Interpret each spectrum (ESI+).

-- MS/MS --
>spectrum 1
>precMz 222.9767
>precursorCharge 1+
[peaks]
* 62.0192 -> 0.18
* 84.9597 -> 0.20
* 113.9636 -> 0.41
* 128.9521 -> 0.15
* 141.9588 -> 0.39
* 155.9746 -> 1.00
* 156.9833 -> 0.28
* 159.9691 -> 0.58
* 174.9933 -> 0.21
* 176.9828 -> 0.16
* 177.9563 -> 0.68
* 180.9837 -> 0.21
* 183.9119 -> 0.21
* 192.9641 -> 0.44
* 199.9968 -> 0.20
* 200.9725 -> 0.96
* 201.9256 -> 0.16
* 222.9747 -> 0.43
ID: Likely inorganic or metal-containing ion. Retention 19 s.

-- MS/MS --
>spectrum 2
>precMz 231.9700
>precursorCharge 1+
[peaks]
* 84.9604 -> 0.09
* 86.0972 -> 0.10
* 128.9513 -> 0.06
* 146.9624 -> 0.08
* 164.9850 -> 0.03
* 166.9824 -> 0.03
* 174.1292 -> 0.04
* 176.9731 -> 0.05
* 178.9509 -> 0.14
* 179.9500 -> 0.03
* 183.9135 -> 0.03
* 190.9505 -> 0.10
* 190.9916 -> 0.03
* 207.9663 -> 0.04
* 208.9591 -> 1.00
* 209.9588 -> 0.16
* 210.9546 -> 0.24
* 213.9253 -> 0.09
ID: Likely inorganic or metal-containing ion. Retention 19 s.

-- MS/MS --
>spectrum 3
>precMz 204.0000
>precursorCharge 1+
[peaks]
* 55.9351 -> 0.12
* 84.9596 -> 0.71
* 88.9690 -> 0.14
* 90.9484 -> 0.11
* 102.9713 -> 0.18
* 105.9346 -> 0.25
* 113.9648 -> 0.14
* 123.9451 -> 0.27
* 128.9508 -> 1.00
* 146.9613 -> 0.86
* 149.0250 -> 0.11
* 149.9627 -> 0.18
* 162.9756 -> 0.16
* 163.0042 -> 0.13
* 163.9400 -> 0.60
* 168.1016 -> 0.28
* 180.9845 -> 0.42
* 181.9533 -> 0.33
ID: Likely inorganic or metal-containing ion. Retention 19 s.

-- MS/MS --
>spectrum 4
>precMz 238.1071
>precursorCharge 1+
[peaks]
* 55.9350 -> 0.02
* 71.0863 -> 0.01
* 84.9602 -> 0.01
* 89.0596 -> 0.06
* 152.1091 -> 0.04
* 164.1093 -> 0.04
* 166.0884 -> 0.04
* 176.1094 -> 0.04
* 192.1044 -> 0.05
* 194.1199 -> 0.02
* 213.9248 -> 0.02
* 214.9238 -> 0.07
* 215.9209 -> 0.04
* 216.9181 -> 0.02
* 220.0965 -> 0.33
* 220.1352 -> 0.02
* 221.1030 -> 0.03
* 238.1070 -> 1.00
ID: The ion is C12H16NO4+. This scan alone may not settle the call. Retention 20 s.
Assigned peaks: m/z 238.1070 C12H16NO4+ precursor | m/z 220.0965 C12H14NO3+ loss of H2O | m/z 89.0596 C4H9O2+
Candidates for C12H15NO4 [M+H]+, with the chance of each: 0.16 CCCN1CC23C=CC(O2)C(C(=O)O)C3C1=O | 0.03 CC(C)N1CC23C=CC(O2)C(C(=O)O)C3C1=O | 0.81 other

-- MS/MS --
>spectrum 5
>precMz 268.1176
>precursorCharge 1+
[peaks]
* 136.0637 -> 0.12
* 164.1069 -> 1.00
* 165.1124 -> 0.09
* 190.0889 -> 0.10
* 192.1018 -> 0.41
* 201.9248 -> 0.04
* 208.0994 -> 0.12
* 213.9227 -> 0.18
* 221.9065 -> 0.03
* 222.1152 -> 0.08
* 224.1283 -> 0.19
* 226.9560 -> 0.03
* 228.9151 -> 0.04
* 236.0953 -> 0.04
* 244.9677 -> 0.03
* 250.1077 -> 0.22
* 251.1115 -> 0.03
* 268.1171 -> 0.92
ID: Losses from the precursor: H2O to 250.1077, CO2 to 224.1283. Candidate ion formulas, none certain: C13H18NO5+ (45% of fragment height). If right, neutral C13H17NO5, [M+H]+. Under C13H18NO5+: fragment formulas: 250.1077 C13H16NO4+, 224.1283 C12H18NO3+, 192.1018 C11H14NO2+, 164.1069 C10H14NO+. Retention 20 s.

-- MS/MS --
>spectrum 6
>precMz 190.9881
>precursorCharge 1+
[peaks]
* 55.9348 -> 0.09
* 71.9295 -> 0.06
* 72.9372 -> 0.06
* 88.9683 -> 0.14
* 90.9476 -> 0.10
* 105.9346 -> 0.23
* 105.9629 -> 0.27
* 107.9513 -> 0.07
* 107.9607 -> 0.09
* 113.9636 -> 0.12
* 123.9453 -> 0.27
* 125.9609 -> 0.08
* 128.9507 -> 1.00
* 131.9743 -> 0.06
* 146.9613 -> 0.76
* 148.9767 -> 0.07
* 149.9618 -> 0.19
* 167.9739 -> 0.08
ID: Likely inorganic or metal-containing ion. Retention 20 s.

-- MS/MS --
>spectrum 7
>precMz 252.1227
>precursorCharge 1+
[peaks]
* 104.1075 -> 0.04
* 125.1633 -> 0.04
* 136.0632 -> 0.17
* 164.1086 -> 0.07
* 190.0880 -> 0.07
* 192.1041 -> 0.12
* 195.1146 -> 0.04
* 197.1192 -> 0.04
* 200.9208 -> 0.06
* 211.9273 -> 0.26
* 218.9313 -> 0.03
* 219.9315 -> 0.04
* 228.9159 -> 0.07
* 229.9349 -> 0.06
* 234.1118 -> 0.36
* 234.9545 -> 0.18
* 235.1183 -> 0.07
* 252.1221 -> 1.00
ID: The ion is C13H18NO4+. This scan alone may not settle the call. Retention 20 s.

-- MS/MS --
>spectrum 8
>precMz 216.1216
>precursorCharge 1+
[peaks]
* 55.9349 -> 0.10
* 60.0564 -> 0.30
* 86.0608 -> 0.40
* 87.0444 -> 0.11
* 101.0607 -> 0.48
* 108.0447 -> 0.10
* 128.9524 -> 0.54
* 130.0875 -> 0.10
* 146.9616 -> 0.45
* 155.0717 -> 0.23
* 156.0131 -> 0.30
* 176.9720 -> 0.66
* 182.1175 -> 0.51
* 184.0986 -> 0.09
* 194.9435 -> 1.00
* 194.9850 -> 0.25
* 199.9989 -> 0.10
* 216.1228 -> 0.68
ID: C10H18NO4+; most likely C10H17NO4 as [M+H]+. No structure assigned. Much of the strong signal is not assigned to this ion. Retention 21 s.

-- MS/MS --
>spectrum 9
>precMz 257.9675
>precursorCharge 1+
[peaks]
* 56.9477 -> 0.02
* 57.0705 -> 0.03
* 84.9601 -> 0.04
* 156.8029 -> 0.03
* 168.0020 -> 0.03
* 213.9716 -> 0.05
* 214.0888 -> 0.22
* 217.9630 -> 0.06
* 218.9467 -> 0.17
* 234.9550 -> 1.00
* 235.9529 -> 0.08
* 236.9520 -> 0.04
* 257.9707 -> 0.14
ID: Likely inorganic or metal-containing ion. This scan alone may not settle the call. Retention 21 s.

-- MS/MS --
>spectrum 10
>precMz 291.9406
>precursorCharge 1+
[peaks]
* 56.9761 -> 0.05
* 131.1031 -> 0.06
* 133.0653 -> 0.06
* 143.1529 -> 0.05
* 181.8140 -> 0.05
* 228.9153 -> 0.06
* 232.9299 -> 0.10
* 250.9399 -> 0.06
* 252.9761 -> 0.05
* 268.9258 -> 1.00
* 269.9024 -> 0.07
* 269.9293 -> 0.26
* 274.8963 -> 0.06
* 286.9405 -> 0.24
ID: Likely inorganic or metal-containing ion. Retention 22 s.

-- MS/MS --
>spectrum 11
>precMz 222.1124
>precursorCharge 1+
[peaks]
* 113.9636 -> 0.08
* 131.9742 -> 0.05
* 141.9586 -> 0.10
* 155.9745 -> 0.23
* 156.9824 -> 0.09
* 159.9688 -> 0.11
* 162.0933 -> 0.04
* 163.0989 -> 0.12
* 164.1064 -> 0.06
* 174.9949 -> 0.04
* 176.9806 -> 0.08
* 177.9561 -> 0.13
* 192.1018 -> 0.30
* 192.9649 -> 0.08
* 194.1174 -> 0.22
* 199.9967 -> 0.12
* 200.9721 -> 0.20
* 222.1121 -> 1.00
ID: Ion formula probably C12H16NO3+. Retention 22 s.

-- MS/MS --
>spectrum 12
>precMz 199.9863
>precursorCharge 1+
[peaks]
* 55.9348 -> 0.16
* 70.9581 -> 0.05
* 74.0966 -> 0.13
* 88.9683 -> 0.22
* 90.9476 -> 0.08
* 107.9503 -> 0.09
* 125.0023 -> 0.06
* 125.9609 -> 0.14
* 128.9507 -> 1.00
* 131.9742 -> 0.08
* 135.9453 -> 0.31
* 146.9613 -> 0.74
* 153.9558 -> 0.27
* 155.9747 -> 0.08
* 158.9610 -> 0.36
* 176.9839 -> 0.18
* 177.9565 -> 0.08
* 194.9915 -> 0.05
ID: Likely inorganic or metal-containing ion. Retention 22 s.

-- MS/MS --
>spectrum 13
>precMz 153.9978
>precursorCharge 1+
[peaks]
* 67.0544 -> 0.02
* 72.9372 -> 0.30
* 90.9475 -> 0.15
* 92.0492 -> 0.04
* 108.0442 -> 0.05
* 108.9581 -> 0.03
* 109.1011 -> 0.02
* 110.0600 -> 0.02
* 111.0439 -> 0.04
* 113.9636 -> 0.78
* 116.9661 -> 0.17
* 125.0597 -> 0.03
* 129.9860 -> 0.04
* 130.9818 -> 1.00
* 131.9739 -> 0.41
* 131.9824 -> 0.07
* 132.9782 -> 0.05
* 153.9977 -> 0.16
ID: Likely inorganic or metal-containing ion. Retention 23 s.

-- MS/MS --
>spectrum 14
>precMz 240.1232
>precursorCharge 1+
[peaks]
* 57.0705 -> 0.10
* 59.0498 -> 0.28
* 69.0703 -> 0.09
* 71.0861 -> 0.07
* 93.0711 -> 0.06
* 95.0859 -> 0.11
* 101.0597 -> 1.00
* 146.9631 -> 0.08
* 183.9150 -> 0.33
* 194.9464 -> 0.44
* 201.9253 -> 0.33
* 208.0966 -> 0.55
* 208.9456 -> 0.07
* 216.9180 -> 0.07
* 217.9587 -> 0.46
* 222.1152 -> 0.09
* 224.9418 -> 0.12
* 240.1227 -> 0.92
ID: C12H18NO4+; most likely C12H17NO4 as [M+H]+. No structure assigned. This scan alone may not settle the call. Retention 23 s.
Assigned peaks: m/z 240.1227 C12H18NO4+ precursor | m/z 208.0966 C11H14NO3+ loss of CH4O | m/z 101.0597 C5H9O2+ | m/z 95.0859 C7H11+ | m/z 71.0861 C5H11+ | m/z 69.0703 C5H9+ | m/z 59.0498 C3H7O+ | m/z 57.0705 C4H9+

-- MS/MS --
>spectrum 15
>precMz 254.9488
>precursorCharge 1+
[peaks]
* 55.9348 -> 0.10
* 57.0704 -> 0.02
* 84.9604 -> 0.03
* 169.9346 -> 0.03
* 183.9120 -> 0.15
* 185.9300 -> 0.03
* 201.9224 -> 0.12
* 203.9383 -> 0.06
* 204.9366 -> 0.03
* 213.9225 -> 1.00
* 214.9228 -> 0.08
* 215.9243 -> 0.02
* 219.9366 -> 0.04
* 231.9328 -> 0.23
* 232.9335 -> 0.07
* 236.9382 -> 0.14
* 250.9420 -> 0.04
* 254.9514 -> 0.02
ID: Likely inorganic or metal-containing ion. Retention 23 s.

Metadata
MS platform: Q Exactive
Preparation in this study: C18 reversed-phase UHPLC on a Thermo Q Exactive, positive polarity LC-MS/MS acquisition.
Study design: Untargeted metabolomics of human plasma and stool samples to study the effect of sleep and circadian disruption. Runs include plasma and stool samples plus solvent blanks, methanol QC and standard mix runs.
Run type: standard
Method: C18 RP-UHPLC, positive mode, Q Exactive
Study: ONR HumanStudy
